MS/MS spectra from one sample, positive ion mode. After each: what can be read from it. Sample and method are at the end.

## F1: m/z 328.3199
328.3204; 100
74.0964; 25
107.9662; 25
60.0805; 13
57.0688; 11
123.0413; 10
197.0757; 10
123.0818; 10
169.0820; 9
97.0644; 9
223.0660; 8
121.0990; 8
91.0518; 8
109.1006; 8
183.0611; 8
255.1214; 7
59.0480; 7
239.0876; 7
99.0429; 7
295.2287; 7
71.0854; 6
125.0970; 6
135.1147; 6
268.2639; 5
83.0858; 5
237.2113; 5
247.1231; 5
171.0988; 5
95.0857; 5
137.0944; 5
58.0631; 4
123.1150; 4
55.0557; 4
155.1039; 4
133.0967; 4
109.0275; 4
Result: Ion formula probably C20H42NO2+. Retention time: 15.1 min.

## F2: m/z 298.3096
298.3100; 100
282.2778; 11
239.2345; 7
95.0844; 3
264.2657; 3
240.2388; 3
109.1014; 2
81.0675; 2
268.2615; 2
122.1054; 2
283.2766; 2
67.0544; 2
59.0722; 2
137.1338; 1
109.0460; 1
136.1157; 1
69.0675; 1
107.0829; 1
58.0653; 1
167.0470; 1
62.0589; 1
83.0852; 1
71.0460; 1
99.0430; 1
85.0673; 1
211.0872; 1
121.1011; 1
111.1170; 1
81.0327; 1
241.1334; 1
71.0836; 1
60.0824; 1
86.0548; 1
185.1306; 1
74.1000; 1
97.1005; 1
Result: The ion is C19H40NO+. Retention time: 15.1 min.

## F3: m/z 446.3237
446.3265; 100 C27H44NO4+ (precursor)
85.0278; 93 C4H5O2+
107.9666; 78
60.0795; 49 C3H10N+
74.0962; 35 C4H12N+
95.0857; 23 C7H11+
192.9433; 23
81.0691; 22 C6H9+
119.0863; 18 C9H11+
122.0966; 17 C8H12N+
175.1472; 15 C13H19+
79.0520; 14
101.0601; 14 C5H9O2+
93.0697; 14 C7H9+
59.0575; 13
107.0841; 13
123.0799; 12 C8H11O+
157.0487; 12 C7H9O4+
97.0635; 11 C6H9O+
57.0329; 11 C3H5O+
277.1376; 10
83.0853; 10 C6H11+
99.0445; 10 C5H7O2+
149.0257; 10
287.1222; 10
57.0690; 10 C4H9+
67.0538; 9 C5H7+
177.0883; 9
144.1005; 8
69.0720; 8
157.0991; 8
211.1381; 8
133.0991; 8
121.0980; 8
123.0413; 8
116.0769; 8
Result: Ion formula probably C27H44NO4+. Estimated probability 0.89. Retention time: 15.1 min.

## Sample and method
Organism listed for the study: Homo sapiens
MS platform: 6545 Q-TOF LC/MS
Study: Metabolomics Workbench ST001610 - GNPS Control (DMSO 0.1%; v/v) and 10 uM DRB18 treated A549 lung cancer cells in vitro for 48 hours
